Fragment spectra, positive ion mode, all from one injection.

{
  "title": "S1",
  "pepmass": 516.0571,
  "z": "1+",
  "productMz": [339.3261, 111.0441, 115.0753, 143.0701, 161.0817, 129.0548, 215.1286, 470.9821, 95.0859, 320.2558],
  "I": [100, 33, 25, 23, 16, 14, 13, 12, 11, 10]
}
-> Fragments with one fitting formula: 143.0701 C7H11O3+, 115.0753 C6H11O2+, 111.0441 C6H7O2+, 95.0859 C7H11+. Formula: undetermined. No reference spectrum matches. Elutes at 640 s.

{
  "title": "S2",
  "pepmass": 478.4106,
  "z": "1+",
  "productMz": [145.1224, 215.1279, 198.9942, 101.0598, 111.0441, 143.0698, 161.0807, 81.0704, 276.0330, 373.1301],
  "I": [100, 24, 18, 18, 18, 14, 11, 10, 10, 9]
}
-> Best ion formula, uncertain: C26H56NO6+. Another ion of the same compound would help confirm this. Elutes at 658 s.
Peak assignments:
- 215.1279 = C11H19O4+
- 161.0807 = C7H13O4+
- 145.1224 = C8H17O2+
- 143.0698 = C7H11O3+
- 111.0441 = C6H7O2+
- 101.0598 = C5H9O2+
- 81.0704 = C6H9+

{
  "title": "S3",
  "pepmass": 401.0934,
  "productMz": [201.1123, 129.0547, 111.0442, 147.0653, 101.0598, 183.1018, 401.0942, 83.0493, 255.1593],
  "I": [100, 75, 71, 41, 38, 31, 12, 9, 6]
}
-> Candidate ion formulas, none certain: C13H21O14+ (89% of fragment height). Assuming C13H21O14+: fragment formulas: 201.1123 C10H17O4+, 183.1018 C10H15O3+, 147.0653 C6H11O4+, 111.0442 C6H7O2+, 101.0598 C5H9O2+, 83.0493 C5H7O+. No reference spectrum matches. Elutes at 666 s.

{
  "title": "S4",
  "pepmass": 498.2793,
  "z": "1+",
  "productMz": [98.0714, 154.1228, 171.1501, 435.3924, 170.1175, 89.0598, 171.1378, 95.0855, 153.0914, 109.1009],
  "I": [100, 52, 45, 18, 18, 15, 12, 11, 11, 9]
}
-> Fragments with one fitting formula: 171.1378 C10H19O2+, 170.1175 C9H16NO2+, 154.1228 C9H16NO+, 153.0914 C9H13O2+, 109.1009 C8H13+, 98.0714 C4H8N3+, 95.0855 C7H11+, 89.0598 C4H9O2+. Formula: undetermined. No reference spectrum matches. Elutes at 671 s.

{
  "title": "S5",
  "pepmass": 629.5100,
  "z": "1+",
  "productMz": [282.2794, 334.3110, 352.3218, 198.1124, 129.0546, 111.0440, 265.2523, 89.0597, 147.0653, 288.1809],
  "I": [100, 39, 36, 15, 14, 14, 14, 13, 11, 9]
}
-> Candidate ion formulas, none certain: C35H69N2O7+ (97% of fragment height). Assuming C35H69N2O7+: assigned ions: 352.3218 C22H42NO2+, 334.3110 C22H40NO+, 288.1809 C14H26NO5+, 282.2794 C18H36NO+, 265.2523 C18H33O+, 198.1124 C10H16NO3+, 147.0653 C6H11O4+, 111.0440 C6H7O2+. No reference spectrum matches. Elutes at 685 s.

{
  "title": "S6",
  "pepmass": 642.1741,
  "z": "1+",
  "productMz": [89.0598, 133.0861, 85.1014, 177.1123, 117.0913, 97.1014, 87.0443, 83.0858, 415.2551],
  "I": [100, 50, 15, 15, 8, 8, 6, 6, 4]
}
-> Fragments with one fitting formula: 133.0861 C6H13O3+, 117.0913 C6H13O2+, 97.1014 C7H13+, 89.0598 C4H9O2+, 87.0443 C4H7O2+, 85.1014 C6H13+, 83.0858 C6H11+. Formula: undetermined. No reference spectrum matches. Elutes at 699 s.

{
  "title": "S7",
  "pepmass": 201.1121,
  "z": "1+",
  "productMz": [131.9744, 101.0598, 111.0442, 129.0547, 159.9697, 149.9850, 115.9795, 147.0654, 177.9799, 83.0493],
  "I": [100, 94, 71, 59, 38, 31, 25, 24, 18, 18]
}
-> Composition C10H17O4+; not identified further. Possibly formed in the source. Elutes at 799 s.
Peak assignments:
- 147.0654 = C6H11O4+ (loss of C4H6)
- 111.0442 = C6H7O2+ (loss of C4H10O2)
- 101.0598 = C5H9O2+
- 83.0493 = C5H7O+

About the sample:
Source given for the study: environmental samples
Mass spectrometer: Q Exactive
Study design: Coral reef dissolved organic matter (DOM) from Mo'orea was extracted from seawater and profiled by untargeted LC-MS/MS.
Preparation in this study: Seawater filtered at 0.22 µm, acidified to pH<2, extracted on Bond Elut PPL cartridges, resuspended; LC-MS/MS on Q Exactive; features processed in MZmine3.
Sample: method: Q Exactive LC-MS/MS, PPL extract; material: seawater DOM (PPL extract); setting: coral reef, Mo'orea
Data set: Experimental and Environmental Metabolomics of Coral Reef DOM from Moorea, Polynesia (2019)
